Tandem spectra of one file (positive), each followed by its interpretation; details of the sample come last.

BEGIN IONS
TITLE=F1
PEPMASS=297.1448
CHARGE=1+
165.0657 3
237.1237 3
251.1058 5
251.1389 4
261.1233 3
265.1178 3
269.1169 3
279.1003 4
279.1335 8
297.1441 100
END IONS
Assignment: Best ion formula, uncertain: C14H21N2O5+. This scan alone may not settle the call. RT 4.2 min.

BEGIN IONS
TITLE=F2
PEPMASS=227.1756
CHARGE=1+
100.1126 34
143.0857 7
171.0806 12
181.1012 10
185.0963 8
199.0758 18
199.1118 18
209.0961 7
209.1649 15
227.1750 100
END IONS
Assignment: Best ion formula, uncertain: C12H23N2O2+. RT 4.2 min.

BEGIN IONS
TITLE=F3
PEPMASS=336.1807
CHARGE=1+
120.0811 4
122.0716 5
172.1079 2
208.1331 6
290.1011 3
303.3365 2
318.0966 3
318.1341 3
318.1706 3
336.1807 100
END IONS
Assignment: Losses from the precursor: H2O to 318.1706. By mass alone: 122.0716 C6H8N3+, 120.0811 C8H10N+. Often a marker: 120.0811 (phenylalanine immonium); isomers are possible. RT 4.2 min.

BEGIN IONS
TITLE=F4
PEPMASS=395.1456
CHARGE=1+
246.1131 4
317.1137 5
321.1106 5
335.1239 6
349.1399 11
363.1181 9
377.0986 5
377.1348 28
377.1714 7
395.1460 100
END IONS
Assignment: Losses from the precursor: H2O to 377.1348, CH2O2 to 349.1399. RT 4.2 min.

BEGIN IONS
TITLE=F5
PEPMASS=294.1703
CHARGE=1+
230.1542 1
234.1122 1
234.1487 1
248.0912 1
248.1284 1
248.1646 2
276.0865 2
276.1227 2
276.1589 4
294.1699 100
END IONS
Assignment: Best ion formula, uncertain: C16H24NO4+. RT 4.2 min.

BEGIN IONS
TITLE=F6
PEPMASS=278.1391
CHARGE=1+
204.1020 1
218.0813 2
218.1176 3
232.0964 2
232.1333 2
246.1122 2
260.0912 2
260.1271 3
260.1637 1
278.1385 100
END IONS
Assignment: The ion is C15H20NO4+. (p = 1.00). RT 4.3 min.
Peak formulas, by exact mass: 278.1385 C15H20NO4+ precursor; 246.1122 C14H16NO3+ loss of CH4O; 232.1333 C14H18NO2+ loss of CH2O2; 218.1176 C13H16NO2+ loss of C2H4O2; 218.0813 C12H12NO3+ loss of C3H8O; 204.1020 C12H14NO2+ loss of C3H6O2

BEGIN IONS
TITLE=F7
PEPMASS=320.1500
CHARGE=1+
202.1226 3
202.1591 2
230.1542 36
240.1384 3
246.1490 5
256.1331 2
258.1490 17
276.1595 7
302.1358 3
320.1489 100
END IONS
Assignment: Likely formula C17H21NO5 ([M+H]+, ion C17H22NO5+). (p = 0.86). RT 4.3 min.
Peak formulas, by exact mass: 320.1489 C17H22NO5+ precursor; 276.1595 C16H22NO3+ loss of CO2; 258.1490 C16H20NO2+ loss of CH2O3; 256.1331 C16H18NO2+ loss of CH2O2 + H2O; 246.1490 C15H20NO2+ loss of C2H2O3; 240.1384 C16H18NO+ loss of CH4O4; 230.1542 C15H20NO+ loss of C2H2O4; 202.1591 C14H20N+; 202.1226 C13H16NO+

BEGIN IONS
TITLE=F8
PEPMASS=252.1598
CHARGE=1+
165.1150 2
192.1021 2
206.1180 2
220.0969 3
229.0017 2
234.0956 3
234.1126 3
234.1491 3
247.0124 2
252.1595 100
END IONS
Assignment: Best ion formula, uncertain: C14H22NO3+. This scan alone may not settle the call. (p = 0.84). RT 4.3 min.
Peak formulas, by exact mass: 252.1595 C14H22NO3+ precursor; 234.1491 C14H20NO2+ loss of H2O; 206.1180 C12H16NO2+ loss of C2H6O; 192.1021 C11H14NO2+ loss of C3H8O; 165.1150 C10H15NO+•

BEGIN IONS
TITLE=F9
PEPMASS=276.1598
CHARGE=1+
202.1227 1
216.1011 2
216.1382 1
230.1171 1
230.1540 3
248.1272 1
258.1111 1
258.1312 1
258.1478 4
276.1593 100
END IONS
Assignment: Best ion formula, uncertain: C16H22NO3+. RT 4.3 min.

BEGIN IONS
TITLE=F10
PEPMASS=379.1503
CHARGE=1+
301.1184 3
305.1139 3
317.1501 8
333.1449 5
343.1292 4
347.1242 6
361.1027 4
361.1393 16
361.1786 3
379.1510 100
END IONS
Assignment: Best ion formula, uncertain: C18H23N2O7+. (p = 0.88). RT 4.4 min.
Peak formulas, by exact mass: 379.1510 C18H23N2O7+ precursor; 361.1393 C18H21N2O6+ loss of H2O; 347.1242 C17H19N2O6+ loss of CH4O; 343.1292 C18H19N2O5+ loss of 2 H2O; 333.1449 C17H21N2O5+ loss of CH2O2; 317.1501 C17H21N2O4+ loss of CH2O3; 305.1139 C15H17N2O5+ loss of C3H6O2; 301.1184 C16H17N2O4+ loss of C2H6O3

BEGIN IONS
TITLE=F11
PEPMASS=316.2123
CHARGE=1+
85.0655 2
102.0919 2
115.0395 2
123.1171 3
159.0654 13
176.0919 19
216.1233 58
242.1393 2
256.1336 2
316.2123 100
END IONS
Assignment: [M+H]+ of C16H29NO5; best candidate, uncertain: COC(=O)CCC(=O)OCCN1C(C)(C)CC(O)CC1(C)C. (p = 0.64). RT 4.4 min.
Possible structures for C16H29NO5 [M+H]+ (probability): COC(=O)CCC(=O)OCCN1C(C)(C)CC(O)CC1(C)C 0.64; C=C(CC(=O)OC)OOCCN1C(C)(C)CC(O)CC1(C)C 0.06; COC(=O)CCC(=O)OCCN1C(C)(C)CCC(O)C1(C)C 0.03; something else 0.27
Peak formulas, by exact mass: 316.2123 C16H30NO5+ precursor; 216.1233 C10H18NO4+; 176.0919 C7H14NO4+; 159.0654 C7H11O4+; 123.1171 C9H15+; 115.0395 C5H7O3+; 102.0919 C5H12NO+; 85.0655 C5H9O+

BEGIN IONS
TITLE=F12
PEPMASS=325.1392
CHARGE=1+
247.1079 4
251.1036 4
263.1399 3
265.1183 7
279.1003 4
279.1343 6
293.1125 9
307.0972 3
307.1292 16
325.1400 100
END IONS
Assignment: Likely formula C15H20N2O6 ([M+H]+, ion C15H21N2O6+). (p = 0.78). RT 4.4 min.
Peak formulas, by exact mass: 325.1400 C15H21N2O6+ precursor; 307.1292 C15H19N2O5+ loss of H2O; 279.1343 C14H19N2O4+ loss of CH2O2; 265.1183 C13H17N2O4+ loss of C2H4O2; 263.1399 C14H19N2O3+ loss of CH2O3; 251.1036 C12H15N2O4+ loss of C3H6O2; 247.1079 C13H15N2O3+ loss of C2H6O3

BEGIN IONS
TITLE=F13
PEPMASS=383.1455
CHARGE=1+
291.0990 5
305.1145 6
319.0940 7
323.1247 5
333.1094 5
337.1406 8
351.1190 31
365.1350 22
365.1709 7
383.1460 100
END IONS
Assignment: Likely formula C17H22N2O8 ([M+H]+, ion C17H23N2O8+). (p = 0.89). RT 4.4 min.
Peak formulas, by exact mass: 383.1460 C17H23N2O8+ precursor; 365.1350 C17H21N2O7+ loss of H2O; 351.1190 C16H19N2O7+ loss of CH4O; 337.1406 C16H21N2O6+ loss of CH2O2; 333.1094 C16H17N2O6+ loss of CH6O2; 323.1247 C15H19N2O6+ loss of C2H4O2; 319.0940 C15H15N2O6+ loss of C2H8O2; 305.1145 C15H17N2O5+ loss of C2H6O3; 291.0990 C14H15N2O5+ loss of C3H8O3

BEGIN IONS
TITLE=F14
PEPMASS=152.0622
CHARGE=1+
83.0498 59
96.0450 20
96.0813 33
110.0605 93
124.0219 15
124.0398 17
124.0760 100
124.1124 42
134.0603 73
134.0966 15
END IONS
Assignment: Unassigned. RT 4.5 min.

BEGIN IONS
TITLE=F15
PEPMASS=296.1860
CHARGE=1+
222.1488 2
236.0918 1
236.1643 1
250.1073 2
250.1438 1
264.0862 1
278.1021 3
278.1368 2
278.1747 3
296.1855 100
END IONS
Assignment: The ion is C16H26NO4+. RT 4.5 min.

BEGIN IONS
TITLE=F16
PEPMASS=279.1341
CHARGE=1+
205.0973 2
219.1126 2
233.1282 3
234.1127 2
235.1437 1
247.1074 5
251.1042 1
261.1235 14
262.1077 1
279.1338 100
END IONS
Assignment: Best ion formula, uncertain: C14H19N2O4+. (p = 0.90). RT 4.5 min.
Peak formulas, by exact mass: 279.1338 C14H19N2O4+ precursor; 262.1077 C14H16NO4+ loss of NH3; 261.1235 C14H17N2O3+ loss of H2O; 247.1074 C13H15N2O3+ loss of CH4O; 235.1437 C13H19N2O2+ loss of CO2; 234.1127 C13H16NO3+ loss of CH3NO; 233.1282 C13H17N2O2+ loss of CH2O2; 219.1126 C12H15N2O2+ loss of C2H4O2; 205.0973 C11H13N2O2+ loss of C3H6O2

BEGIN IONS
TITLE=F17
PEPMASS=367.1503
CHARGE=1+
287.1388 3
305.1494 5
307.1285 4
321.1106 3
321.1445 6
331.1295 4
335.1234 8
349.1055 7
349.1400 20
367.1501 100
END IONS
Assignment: The ion is C17H23N2O7+. This scan alone may not settle the call. (p = 0.97). RT 4.5 min.
Peak formulas, by exact mass: 367.1501 C17H23N2O7+ precursor; 349.1400 C17H21N2O6+ loss of H2O; 331.1295 C17H19N2O5+ loss of 2 H2O; 321.1445 C16H21N2O5+ loss of CH2O2; 305.1494 C16H21N2O4+ loss of CH2O3; 287.1388 C16H19N2O3+ loss of CH4O4

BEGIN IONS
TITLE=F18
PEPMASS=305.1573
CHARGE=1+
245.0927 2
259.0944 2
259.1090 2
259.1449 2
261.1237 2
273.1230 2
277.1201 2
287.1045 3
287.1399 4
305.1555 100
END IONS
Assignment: No confident match or formula. RT 4.6 min.

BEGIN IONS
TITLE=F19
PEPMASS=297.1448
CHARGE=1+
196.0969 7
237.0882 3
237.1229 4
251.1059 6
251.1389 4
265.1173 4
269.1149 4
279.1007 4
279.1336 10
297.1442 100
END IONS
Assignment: The ion is C14H21N2O5+. This scan alone may not settle the call. RT 4.6 min.

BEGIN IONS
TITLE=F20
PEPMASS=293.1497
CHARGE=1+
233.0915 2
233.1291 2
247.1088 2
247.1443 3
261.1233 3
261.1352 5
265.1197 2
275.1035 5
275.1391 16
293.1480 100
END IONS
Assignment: Losses from the precursor: H2O to 275.1391, CH4O to 261.1233, CH2O2 to 247.1443, C2H6O to 247.1088. RT 4.6 min.

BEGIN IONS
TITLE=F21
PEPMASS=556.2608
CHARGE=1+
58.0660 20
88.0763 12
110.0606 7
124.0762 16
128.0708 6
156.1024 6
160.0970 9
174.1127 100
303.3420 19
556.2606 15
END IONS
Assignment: Best ion formula, uncertain: C23H42NO14+. This scan alone may not settle the call. (p = 0.70). RT 4.6 min.
Peak formulas, by exact mass: 556.2606 C23H42NO14+ precursor; 174.1127 C8H16NO3+; 160.0970 C7H14NO3+; 156.1024 C8H14NO2+; 128.0708 C6H10NO2+; 124.0762 C7H10NO+; 110.0606 C6H8NO+; 88.0763 C4H10NO+; 58.0660 C3H8N+

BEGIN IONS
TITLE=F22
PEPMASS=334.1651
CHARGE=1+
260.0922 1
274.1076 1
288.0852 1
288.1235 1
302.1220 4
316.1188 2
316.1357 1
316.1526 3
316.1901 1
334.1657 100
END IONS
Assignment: Best ion formula, uncertain: C18H24NO5+. This scan alone may not settle the call. RT 4.6 min.

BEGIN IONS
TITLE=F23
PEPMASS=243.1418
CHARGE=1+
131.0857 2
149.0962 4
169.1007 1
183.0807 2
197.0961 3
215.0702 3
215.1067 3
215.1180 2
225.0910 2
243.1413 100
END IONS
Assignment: No confident match or formula. RT 4.6 min.

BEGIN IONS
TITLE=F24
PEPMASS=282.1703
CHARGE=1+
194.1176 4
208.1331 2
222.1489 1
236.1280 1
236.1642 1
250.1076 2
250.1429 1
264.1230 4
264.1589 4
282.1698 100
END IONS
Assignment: Likely formula C15H23NO4 ([M+H]+, ion C15H24NO4+). RT 4.6 min.

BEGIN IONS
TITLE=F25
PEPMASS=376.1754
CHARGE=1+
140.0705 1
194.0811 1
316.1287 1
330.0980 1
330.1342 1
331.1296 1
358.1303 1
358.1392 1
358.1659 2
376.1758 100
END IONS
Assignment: Best ion formula, uncertain: C20H26NO6+. This scan alone may not settle the call. RT 4.6 min.

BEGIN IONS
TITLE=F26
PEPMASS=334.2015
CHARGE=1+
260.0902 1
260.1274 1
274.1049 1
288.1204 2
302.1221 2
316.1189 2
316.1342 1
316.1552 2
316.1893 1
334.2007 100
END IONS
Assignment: Best ion formula, uncertain: C19H28NO4+. RT 4.6 min.

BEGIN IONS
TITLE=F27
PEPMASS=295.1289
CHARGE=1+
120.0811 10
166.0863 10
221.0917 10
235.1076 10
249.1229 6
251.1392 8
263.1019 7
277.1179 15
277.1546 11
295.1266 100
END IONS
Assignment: Losses from the precursor: H2O to 277.1179, CO2 to 251.1392, C2H4O2 to 235.1076, C5H7NO3 to 166.0863. By mass alone: 120.0811 C8H10N+. Often a marker: 120.0811 (phenylalanine immonium); isomers are possible. RT 4.7 min.

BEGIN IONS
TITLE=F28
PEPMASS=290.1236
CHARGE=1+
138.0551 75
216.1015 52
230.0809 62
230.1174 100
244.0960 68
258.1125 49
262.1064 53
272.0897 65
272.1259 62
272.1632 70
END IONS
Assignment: By mass alone: 138.0551 C7H8NO2+. RT 4.7 min.

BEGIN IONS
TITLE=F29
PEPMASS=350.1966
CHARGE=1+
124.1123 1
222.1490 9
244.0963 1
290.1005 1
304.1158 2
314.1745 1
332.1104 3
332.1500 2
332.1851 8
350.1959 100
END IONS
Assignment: Best ion formula, uncertain: C19H28NO5+. RT 4.7 min.

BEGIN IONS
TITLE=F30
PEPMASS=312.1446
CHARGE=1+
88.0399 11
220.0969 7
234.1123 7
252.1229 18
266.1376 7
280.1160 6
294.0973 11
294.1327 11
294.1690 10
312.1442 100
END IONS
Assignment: Likely formula C15H21NO6 ([M+H]+, ion C15H22NO6+). (p = 0.78). RT 4.8 min.
Peak formulas, by exact mass: 312.1442 C15H22NO6+ precursor; 252.1229 C13H18NO4+ loss of C2H4O2; 234.1123 C13H16NO3+ loss of C2H6O3; 220.0969 C12H14NO3+ loss of C3H8O3; 88.0399 C3H6NO2+

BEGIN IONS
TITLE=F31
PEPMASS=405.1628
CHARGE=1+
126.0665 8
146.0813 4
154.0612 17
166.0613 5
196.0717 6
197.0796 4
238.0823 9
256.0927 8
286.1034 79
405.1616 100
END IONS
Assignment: Tentative formulas, best first: C16H21N8O5+ (score 0.52, explains 90%). The first would be C16H20N8O5 as [M+H]+. Under C16H21N8O5+: assigned ions: 256.0927 C10H14N3O5+, 238.0823 C10H12N3O4+, 196.0717 C8H10N3O3+, 166.0613 C7H8N3O2+, 154.0612 C6H8N3O2+, 146.0813 C6H12NO3+, 126.0665 C5H8N3O+. RT 4.8 min.

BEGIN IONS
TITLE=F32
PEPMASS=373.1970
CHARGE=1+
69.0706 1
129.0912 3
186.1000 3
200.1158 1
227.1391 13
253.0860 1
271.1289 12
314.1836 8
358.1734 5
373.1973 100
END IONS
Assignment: Losses from the precursor: C6H10O4 to 227.1391. By mass alone: 129.0912 C7H13O2+. Tentative formulas, best first: C17H29N2O7+ (score 0.49, explains 81%). RT 4.8 min.

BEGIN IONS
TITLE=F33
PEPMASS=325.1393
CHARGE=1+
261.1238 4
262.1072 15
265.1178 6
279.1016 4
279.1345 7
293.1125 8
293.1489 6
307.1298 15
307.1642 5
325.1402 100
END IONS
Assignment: Likely formula C15H20N2O6 ([M+H]+, ion C15H21N2O6+). (p = 0.75). RT 4.8 min.
Peak formulas, by exact mass: 325.1402 C15H21N2O6+ precursor; 307.1298 C15H19N2O5+ loss of H2O; 279.1345 C14H19N2O4+ loss of CH2O2; 262.1072 C14H16NO4+ loss of CH5NO2; 261.1238 C14H17N2O3+ loss of CH2O2 + H2O

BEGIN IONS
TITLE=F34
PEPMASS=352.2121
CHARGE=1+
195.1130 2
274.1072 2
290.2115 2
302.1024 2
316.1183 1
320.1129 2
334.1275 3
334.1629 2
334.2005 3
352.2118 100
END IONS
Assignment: Best ion formula, uncertain: C19H30NO5+. Another ion of the same compound would help confirm this. RT 4.8 min.

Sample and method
Listed for the study as a whole: Synechococcus, environmental samples
Mass spectrometer: Orbitrap QExactive HF
Preparation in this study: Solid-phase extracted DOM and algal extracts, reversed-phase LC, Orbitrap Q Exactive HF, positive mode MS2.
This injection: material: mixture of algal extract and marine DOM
Project: DOM Interlab-LCMS 2021 - lab15
